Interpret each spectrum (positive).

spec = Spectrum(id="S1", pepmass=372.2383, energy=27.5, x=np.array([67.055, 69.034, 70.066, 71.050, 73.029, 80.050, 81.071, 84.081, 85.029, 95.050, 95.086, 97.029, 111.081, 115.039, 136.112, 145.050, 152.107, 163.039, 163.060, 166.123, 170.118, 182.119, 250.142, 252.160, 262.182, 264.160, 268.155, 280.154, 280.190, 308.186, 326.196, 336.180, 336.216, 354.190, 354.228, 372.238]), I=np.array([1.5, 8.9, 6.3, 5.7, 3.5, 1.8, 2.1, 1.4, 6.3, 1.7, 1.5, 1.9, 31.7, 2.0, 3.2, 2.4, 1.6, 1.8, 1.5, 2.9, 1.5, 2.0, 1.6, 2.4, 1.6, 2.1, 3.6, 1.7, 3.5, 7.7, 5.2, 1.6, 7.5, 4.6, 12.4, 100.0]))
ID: Likely formula C19H33NO6 ([M+H]+, ion C19H34NO6+).
Peaks: 372.238 C19H34NO6+ precursor; 354.228 C19H32NO5+ (loss of H2O); 336.216 C19H30NO4+ (loss of 2 H2O); 326.196 C17H28NO5+ (loss of C2H6O); 308.186 C17H26NO4+ (loss of C2H8O2); 280.190 C16H26NO3+ (loss of C3H8O3); 268.155 C14H22NO4+; 252.160 C14H22NO3+; 182.119 C10H16NO2+; 170.118 C9H16NO2+; 166.123 C10H16NO+; 163.060 C6H11O5+; 163.039 C9H7O3+; 152.107 C9H14NO+; 145.050 C6H9O4+; 136.112 C9H14N+; 115.039 C5H7O3+; 111.081 C7H11O+; 97.029 C5H5O2+; 95.086 C7H11+; 95.050 C6H7O+; 85.029 C4H5O2+; 84.081 C5H10N+; 81.071 C6H9+; 80.050 C5H6N+; 73.029 C3H5O2+; 71.050 C4H7O+; 70.066 C4H8N+; 69.034 C4H5O+; 67.055 C5H7+

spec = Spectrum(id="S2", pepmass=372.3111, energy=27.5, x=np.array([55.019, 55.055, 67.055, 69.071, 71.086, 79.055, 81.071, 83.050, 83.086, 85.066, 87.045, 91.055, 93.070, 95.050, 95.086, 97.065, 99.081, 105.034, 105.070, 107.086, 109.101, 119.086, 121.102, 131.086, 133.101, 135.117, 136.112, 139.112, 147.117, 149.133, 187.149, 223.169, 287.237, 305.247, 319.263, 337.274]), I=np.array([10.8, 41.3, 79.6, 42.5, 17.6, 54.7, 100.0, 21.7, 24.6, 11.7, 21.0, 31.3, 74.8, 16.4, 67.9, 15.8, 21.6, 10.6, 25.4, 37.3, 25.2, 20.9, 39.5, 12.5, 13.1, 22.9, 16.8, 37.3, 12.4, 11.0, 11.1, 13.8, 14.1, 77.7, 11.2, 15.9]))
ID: Likely formula C21H38O4 ([M+NH4]+, ion C21H42NO4+).
Peaks: 337.274 C21H37O3+ (loss of H2O + NH3); 319.263 C21H35O2+ (loss of 2 H2O + NH3); 305.247 C20H33O2+ (loss of CH9NO2); 287.237 C20H31O+ (loss of CH11NO3); 187.149 C14H19+; 149.133 C11H17+; 147.117 C11H15+; 139.112 C9H15O+; 135.117 C10H15+; 133.101 C10H13+; 131.086 C10H11+; 121.102 C9H13+; 119.086 C9H11+; 109.101 C8H13+; 107.086 C8H11+; 105.070 C8H9+; 105.034 C7H5O+; 99.081 C6H11O+; 97.065 C6H9O+; 95.086 C7H11+; 95.050 C6H7O+; 93.070 C7H9+; 91.055 C7H7+; 87.045 C4H7O2+; 85.066 C5H9O+; 83.086 C6H11+; 83.050 C5H7O+; 81.071 C6H9+; 79.055 C6H7+; 71.086 C5H11+; 69.071 C5H9+; 67.055 C5H7+; 55.055 C4H7+; 55.019 C3H3O+

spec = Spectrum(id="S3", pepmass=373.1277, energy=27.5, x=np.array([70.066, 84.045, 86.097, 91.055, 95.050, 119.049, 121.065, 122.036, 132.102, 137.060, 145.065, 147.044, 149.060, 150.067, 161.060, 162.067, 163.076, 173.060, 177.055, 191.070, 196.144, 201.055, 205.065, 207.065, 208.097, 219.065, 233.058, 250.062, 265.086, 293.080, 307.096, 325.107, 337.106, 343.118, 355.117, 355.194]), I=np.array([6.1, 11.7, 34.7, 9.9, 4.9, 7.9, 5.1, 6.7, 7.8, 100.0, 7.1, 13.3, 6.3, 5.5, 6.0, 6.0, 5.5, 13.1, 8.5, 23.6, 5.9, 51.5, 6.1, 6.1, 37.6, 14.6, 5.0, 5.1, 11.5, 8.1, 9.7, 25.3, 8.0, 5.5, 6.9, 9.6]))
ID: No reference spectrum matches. Ranked ion formulas (unconfirmed): C12H25N2O9S+ (score 0.25, explains 92%). Low-mass fragments fit 132.102 C6H14NO2+, 121.065 C8H9O+, 91.055 C7H7+, 86.097 C5H12N+, 84.045 C4H6NO+. Possible markers: 86.097 (leucine or isoleucine immonium).

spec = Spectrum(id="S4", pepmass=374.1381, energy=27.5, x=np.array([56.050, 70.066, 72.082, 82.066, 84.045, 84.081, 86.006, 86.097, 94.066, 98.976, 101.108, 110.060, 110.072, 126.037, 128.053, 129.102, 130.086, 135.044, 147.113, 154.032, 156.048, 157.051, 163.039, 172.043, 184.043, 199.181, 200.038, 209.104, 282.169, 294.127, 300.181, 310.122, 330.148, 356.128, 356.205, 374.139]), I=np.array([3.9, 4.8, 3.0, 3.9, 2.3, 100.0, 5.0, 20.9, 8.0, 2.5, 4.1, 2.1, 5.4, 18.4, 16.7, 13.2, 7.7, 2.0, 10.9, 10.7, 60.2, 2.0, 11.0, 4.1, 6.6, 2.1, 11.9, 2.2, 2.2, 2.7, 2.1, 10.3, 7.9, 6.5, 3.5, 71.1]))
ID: Likely formula C15H23N3O6S ([M+H]+, ion C15H24N3O6S+).
Peaks: 374.139 C15H24N3O6S+ precursor; 356.128 C15H22N3O5S+ (loss of H2O); 330.148 C14H24N3O4S+ (loss of CO2); 310.122 C14H20N3O3S+ (loss of CH2O2 + H2O); 200.038 C8H10NO3S+; 184.043 C8H10NO2S+; 172.043 C7H10NO2S+; 163.039 C9H7O3+; 156.048 C7H10NOS+; 154.032 C7H8NOS+; 147.113 C6H15N2O2+; 130.086 C6H12NO2+; 129.102 C6H13N2O+; 128.053 C6H10NS+; 126.037 C6H8NS+; 110.072 C5H8N3+; 101.108 C5H13N2+; 94.066 C6H8N+; 86.097 C5H12N+; 86.006 C3H4NS+; 84.081 C5H10N+; 70.066 C4H8N+

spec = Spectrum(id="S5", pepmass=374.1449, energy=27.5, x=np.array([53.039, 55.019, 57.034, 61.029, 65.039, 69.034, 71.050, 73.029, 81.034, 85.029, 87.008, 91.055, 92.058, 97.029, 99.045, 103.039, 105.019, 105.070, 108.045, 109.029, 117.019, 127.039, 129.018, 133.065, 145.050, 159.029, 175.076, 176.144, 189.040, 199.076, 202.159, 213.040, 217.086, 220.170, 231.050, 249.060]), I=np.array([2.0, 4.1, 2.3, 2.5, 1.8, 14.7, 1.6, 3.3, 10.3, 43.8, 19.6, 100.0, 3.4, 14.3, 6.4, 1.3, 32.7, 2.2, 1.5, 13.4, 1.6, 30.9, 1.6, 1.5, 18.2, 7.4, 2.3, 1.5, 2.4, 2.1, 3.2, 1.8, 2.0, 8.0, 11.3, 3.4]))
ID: [M+NH4]+ of C16H20O9; a weak lead is O=C(O)CC(=O)OCC1OC(OCc2ccccc2)C(O)C(O)C1O or something close to it. Likely class: Organooxygen compounds.
Peaks: 231.050 C9H11O7+; 159.029 C6H7O5+; 145.050 C6H9O4+; 127.039 C6H7O3+; 109.029 C6H5O2+; 105.019 C3H5O4+; 99.045 C5H7O2+; 97.029 C5H5O2+; 91.055 C7H7+; 87.008 C3H3O3+; 85.029 C4H5O2+; 81.034 C5H5O+; 69.034 C4H5O+; 55.019 C3H3O+
Chance of each structure for C16H20O9 [M+NH4]+: O=C(O)CC(=O)OCC1OC(OCc2ccccc2)C(O)C(O)C1O, p=0.55; none of these, p=0.45

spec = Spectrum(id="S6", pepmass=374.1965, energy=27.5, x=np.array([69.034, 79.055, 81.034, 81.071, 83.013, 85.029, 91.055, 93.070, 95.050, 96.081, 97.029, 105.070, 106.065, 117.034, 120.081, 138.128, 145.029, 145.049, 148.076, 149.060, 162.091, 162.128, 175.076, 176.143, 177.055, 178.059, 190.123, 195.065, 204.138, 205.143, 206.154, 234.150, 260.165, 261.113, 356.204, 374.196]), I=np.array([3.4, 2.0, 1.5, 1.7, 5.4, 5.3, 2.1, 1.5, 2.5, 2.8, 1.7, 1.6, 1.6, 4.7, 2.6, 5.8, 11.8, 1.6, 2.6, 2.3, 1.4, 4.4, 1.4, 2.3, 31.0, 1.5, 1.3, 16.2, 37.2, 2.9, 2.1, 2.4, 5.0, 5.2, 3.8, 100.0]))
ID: Ion formula probably C21H28NO5+.
Peaks: 374.196 C21H28NO5+ precursor; 261.113 C15H17O4+; 260.165 C16H22NO2+; 234.150 C14H20NO2+; 206.154 C13H20NO+; 204.138 C13H18NO+; 195.065 C10H11O4+; 177.055 C10H9O3+; 176.143 C12H18N+; 162.128 C11H16N+; 149.060 C9H9O2+; 148.076 C9H10NO+; 145.049 C6H9O4+; 145.029 C9H5O2+; 138.128 C9H16N+; 120.081 C8H10N+; 117.034 C8H5O+; 106.065 C7H8N+; 105.070 C8H9+; 97.029 C5H5O2+; 96.081 C6H10N+; 95.050 C6H7O+; 93.070 C7H9+; 91.055 C7H7+; 85.029 C4H5O2+; 83.013 C4H3O2+; 81.071 C6H9+; 81.034 C5H5O+; 79.055 C6H7+; 69.034 C4H5O+

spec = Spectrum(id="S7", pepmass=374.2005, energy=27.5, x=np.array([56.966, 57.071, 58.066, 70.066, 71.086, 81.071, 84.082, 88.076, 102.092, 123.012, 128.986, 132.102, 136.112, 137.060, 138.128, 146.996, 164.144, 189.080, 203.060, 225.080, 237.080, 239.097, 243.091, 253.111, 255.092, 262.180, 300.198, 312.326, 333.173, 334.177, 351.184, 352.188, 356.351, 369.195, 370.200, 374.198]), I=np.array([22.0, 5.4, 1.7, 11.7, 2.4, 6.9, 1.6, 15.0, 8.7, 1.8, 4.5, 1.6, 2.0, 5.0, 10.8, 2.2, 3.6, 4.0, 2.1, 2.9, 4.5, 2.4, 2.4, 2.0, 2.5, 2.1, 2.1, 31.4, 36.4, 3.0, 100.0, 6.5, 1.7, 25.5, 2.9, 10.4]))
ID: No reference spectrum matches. No confident formula. Low-mass fragments fit 138.128 C9H16N+, 102.092 C5H12NO+, 88.076 C4H10NO+.

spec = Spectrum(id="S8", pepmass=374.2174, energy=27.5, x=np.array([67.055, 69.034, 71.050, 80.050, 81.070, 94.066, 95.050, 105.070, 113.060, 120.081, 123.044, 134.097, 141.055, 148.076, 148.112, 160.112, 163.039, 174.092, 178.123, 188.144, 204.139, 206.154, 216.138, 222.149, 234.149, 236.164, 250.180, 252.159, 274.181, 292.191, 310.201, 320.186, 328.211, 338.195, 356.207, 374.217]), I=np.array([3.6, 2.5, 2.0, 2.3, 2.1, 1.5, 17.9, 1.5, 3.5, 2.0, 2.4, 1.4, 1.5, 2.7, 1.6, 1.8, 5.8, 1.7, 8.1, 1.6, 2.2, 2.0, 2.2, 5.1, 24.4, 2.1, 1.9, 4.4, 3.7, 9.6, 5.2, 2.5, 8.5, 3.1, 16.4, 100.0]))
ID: Likely formula C18H31NO7 ([M+H]+, ion C18H32NO7+).
Peaks: 374.217 C18H32NO7+ precursor; 356.207 C18H30NO6+ (loss of H2O); 328.211 C17H30NO5+ (loss of CH2O2); 320.186 C18H26NO4+ (loss of 3 H2O); 310.201 C17H28NO4+ (loss of CH2O2 + H2O); 292.191 C17H26NO3+ (loss of CH6O4); 274.181 C17H24NO2+; 252.159 C14H22NO3+; 250.180 C15H24NO2+; 236.164 C14H22NO2+; 222.149 C13H20NO2+; 206.154 C13H20NO+; 204.139 C13H18NO+; 188.144 C13H18N+; 178.123 C11H16NO+; 174.092 C11H12NO+; 163.039 C9H7O3+; 160.112 C11H14N+; 148.112 C10H14N+; 148.076 C9H10NO+; 141.055 C7H9O3+; 134.097 C9H12N+; 123.044 C7H7O2+; 120.081 C8H10N+; 113.060 C6H9O2+; 105.070 C8H9+; 95.050 C6H7O+; 94.066 C6H8N+; 81.070 C6H9+; 80.050 C5H6N+; 71.050 C4H7O+; 69.034 C4H5O+; 67.055 C5H7+

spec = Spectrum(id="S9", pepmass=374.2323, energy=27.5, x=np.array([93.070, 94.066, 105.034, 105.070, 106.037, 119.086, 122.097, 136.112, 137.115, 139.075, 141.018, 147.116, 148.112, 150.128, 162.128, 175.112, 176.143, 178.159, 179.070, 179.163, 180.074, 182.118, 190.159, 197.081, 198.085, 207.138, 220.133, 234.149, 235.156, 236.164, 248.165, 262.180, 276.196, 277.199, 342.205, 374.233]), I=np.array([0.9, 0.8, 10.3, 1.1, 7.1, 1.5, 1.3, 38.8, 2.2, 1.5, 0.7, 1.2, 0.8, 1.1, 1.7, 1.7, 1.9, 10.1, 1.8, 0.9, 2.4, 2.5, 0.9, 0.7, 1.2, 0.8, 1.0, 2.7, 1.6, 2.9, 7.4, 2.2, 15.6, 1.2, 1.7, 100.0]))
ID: Likely formula C22H31NO4 ([M+H]+, ion C22H32NO4+).
Peaks: 374.233 C22H32NO4+ precursor; 342.205 C21H28NO3+ (loss of CH4O); 276.196 C17H26NO2+ (loss of C5H6O2); 262.180 C16H24NO2+; 248.165 C15H22NO2+; 236.164 C14H22NO2+; 234.149 C14H20NO2+; 182.118 C10H16NO2+; 179.070 C10H11O3+; 178.159 C12H20N+; 176.143 C12H18N+; 175.112 C12H15O+; 162.128 C11H16N+; 136.112 C9H14N+; 105.034 C7H5O+

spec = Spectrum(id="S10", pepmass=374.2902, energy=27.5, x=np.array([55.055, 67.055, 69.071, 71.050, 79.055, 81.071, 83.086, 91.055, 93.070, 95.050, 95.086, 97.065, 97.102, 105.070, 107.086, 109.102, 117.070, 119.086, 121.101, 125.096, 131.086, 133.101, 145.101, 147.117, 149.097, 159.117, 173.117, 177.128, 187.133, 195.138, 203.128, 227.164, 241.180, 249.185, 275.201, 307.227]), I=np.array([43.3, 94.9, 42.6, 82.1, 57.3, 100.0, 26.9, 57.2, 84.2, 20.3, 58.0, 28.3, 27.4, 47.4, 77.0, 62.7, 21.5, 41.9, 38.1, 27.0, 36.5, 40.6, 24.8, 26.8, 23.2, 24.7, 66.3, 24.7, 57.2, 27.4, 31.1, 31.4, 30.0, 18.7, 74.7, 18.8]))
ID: Likely formula C20H36O5 ([M+NH4]+, ion C20H40NO5+).
Peaks: 307.227 C19H31O3+ (loss of CH9NO2); 275.201 C18H27O2+ (loss of C2H13NO3); 241.180 C14H25O3+; 227.164 C13H23O3+; 203.128 C10H19O4+; 195.138 C12H19O2+; 187.133 C10H19O3+; 177.128 C12H17O+; 173.117 C9H17O3+; 159.117 C12H15+; 149.097 C10H13O+; 147.117 C11H15+; 145.101 C11H13+; 133.101 C10H13+; 131.086 C10H11+; 125.096 C8H13O+; 121.101 C9H13+; 119.086 C9H11+; 117.070 C9H9+; 109.102 C8H13+; 107.086 C8H11+; 105.070 C8H9+; 97.102 C7H13+; 97.065 C6H9O+; 95.086 C7H11+; 95.050 C6H7O+; 93.070 C7H9+; 91.055 C7H7+; 83.086 C6H11+; 81.071 C6H9+; 79.055 C6H7+; 71.050 C4H7O+; 69.071 C5H9+; 67.055 C5H7+; 55.055 C4H7+

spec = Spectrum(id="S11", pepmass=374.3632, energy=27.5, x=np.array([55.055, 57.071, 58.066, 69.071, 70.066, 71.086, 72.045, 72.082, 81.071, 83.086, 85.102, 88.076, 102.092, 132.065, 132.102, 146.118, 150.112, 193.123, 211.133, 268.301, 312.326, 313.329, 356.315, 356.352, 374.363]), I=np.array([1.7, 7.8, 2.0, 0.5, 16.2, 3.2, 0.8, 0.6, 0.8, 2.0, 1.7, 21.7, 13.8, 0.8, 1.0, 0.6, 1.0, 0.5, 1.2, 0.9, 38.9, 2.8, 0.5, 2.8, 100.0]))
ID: [M+H]+ of C22H47NO3; a weak lead is 2-[hexadecyl-[2-(2-hydroxyethoxy)ethyl]amino]ethanol, CCCCCCCCCCCCCCCCN(CCO)CCOCCO or something close to it.
Peaks: 374.363 C22H48NO3+ precursor; 356.352 C22H46NO2+ (loss of H2O); 312.326 C20H42NO+ (loss of C2H6O2); 102.092 C5H12NO+; 88.076 C4H10NO+; 85.102 C6H13+; 83.086 C6H11+; 71.086 C5H11+; 70.066 C4H8N+; 58.066 C3H8N+; 57.071 C4H9+; 55.055 C4H7+
Chance of each structure for C22H47NO3 [M+H]+: 2-[hexadecyl-[2-(2-hydroxyethoxy)ethyl]amino]ethanol, CCCCCCCCCCCCCCCCN(CCO)CCOCCO, p=0.61; none of these, p=0.39

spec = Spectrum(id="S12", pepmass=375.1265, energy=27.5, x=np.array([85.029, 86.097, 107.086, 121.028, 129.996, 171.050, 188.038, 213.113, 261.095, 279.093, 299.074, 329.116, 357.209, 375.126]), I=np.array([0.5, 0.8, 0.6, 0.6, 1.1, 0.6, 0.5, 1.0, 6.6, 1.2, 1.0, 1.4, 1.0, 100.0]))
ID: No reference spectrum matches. No confident formula. Low-mass fragments fit 107.086 C8H11+, 86.097 C5H12N+, 85.029 C4H5O2+.

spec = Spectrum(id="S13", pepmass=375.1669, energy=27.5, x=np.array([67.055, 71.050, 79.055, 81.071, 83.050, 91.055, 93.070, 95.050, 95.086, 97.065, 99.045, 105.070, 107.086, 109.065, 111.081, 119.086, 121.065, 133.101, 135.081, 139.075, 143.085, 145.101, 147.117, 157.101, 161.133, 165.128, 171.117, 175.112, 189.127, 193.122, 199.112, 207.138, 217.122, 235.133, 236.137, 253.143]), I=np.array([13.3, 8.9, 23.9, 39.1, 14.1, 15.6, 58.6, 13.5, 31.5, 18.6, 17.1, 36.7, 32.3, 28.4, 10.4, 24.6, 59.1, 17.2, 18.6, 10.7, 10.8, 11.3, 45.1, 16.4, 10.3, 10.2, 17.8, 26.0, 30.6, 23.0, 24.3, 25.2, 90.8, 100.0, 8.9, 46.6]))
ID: [M+H]+ of C17H26O9; a weak lead is CC(CC=CCC(C)C(CC(=O)O)OC(=O)CC(=O)O)C(O)CC(=O)O or something close to it. Likely class: Carboxylic acids and derivatives.
Peaks: 253.143 C14H21O4+; 235.133 C14H19O3+; 217.122 C14H17O2+; 207.138 C13H19O2+; 199.112 C14H15O+; 193.122 C12H17O2+; 189.127 C13H17O+; 175.112 C12H15O+; 171.117 C13H15+; 165.128 C11H17O+; 161.133 C12H17+; 157.101 C12H13+; 147.117 C11H15+; 145.101 C11H13+; 143.085 C11H11+; 139.075 C8H11O2+; 135.081 C9H11O+; 133.101 C10H13+; 121.065 C8H9O+; 119.086 C9H11+; 111.081 C7H11O+; 109.065 C7H9O+; 107.086 C8H11+; 105.070 C8H9+; 99.045 C5H7O2+; 97.065 C6H9O+; 95.086 C7H11+; 95.050 C6H7O+; 93.070 C7H9+; 91.055 C7H7+; 83.050 C5H7O+; 81.071 C6H9+; 79.055 C6H7+; 71.050 C4H7O+; 67.055 C5H7+
Chance of each structure for C17H26O9 [M+H]+: CC(CC=CCC(C)C(CC(=O)O)OC(=O)CC(=O)O)C(O)CC(=O)O, p=0.60; none of these, p=0.40

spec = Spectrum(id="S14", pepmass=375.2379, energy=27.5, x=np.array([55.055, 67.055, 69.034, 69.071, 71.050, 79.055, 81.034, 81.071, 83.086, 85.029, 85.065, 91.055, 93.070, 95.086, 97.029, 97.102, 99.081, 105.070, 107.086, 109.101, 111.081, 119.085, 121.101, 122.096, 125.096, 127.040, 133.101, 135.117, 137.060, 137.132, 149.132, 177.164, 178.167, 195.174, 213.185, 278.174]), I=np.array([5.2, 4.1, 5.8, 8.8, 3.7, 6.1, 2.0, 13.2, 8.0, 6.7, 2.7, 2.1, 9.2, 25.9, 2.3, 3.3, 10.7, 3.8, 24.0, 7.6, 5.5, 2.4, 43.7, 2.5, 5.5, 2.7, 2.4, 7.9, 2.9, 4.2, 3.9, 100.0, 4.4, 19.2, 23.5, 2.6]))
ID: [M+H]+ of C19H34O7; a weak lead is Tsangane L 3-glucoside, CC1=C(CCC(C)O)C(C)(C)CC(OC2OC(CO)C(O)C(O)C2O)C1 or something close to it.
Peaks: 213.185 C13H25O2+; 195.174 C13H23O+; 177.164 C13H21+; 137.132 C10H17+; 135.117 C10H15+; 125.096 C8H13O+; 121.101 C9H13+; 111.081 C7H11O+; 109.101 C8H13+; 107.086 C8H11+; 99.081 C6H11O+; 95.086 C7H11+; 93.070 C7H9+; 85.029 C4H5O2+; 83.086 C6H11+; 81.071 C6H9+; 79.055 C6H7+; 69.071 C5H9+; 69.034 C4H5O+; 67.055 C5H7+; 55.055 C4H7+
Chance of each structure for C19H34O7 [M+H]+: Tsangane L 3-glucoside, CC1=C(CCC(C)O)C(C)(C)CC(OC2OC(CO)C(O)C(O)C2O)C1, p=0.33; CC1=C(CCC(C)OC2OC(CO)C(O)C(O)C2O)C(C)(C)CC(O)C1, p=0.12; none of these, p=0.55

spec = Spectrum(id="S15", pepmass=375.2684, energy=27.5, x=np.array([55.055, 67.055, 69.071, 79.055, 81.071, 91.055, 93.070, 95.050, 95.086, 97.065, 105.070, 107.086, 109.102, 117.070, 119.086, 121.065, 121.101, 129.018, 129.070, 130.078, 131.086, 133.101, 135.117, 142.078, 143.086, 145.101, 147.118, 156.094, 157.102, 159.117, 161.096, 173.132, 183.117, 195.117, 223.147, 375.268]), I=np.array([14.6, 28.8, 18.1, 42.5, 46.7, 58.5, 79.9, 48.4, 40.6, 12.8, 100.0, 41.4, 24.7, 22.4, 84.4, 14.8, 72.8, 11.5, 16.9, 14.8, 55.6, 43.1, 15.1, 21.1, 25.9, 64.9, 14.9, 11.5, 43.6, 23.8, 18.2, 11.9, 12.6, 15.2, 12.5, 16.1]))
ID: Ion formula probably C27H35O+.
Peaks: 375.268 C27H35O+ precursor; 223.147 C17H19+; 195.117 C15H15+; 183.117 C14H15+; 173.132 C13H17+; 161.096 C11H13O+; 159.117 C12H15+; 157.102 C12H13+; 156.094 C12H12+•; 147.118 C11H15+; 145.101 C11H13+; 143.086 C11H11+; 142.078 C11H10+•; 135.117 C10H15+; 133.101 C10H13+; 131.086 C10H11+; 130.078 C10H10+•; 129.070 C10H9+; 121.101 C9H13+; 121.065 C8H9O+; 119.086 C9H11+; 117.070 C9H9+; 109.102 C8H13+; 107.086 C8H11+; 105.070 C8H9+; 97.065 C6H9O+; 95.086 C7H11+; 95.050 C6H7O+; 93.070 C7H9+; 91.055 C7H7+; 81.071 C6H9+; 79.055 C6H7+; 69.071 C5H9+; 67.055 C5H7+; 55.055 C4H7+
Chance of each structure: 3-hydroxy-10'-apo-alpha-carotenal, CC(C=CC=O)=CC=CC=C(C)C=CC=C(C)C=CC1C(C)=CC(O)CC1(C)C as [M+H-H2O]+, p=0.13; CC(C=CC=O)=CC=CC=C(C)C=CC=C(C)C=CC1C(C)=CC=CC1(C)C as [M+H]+ (in silico), p=0.09; none of these, p=0.78

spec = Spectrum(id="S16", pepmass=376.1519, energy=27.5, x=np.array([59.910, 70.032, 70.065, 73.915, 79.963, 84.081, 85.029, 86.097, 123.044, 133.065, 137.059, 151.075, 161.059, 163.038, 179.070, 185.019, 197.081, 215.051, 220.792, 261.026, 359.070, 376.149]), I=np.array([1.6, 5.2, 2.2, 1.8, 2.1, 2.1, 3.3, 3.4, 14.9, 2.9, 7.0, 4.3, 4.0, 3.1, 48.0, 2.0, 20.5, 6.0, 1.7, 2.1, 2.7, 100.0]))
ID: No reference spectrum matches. No confident formula. Low-mass fragments fit 123.044 C7H7O2+, 86.097 C5H12N+, 85.029 C4H5O2+.

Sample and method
Source given for the study: Stemona japonica
Mass spectrometer: Q Exactive
Project: Reference metabolome of Stemona japonica, several tissues, redundant spectra removed
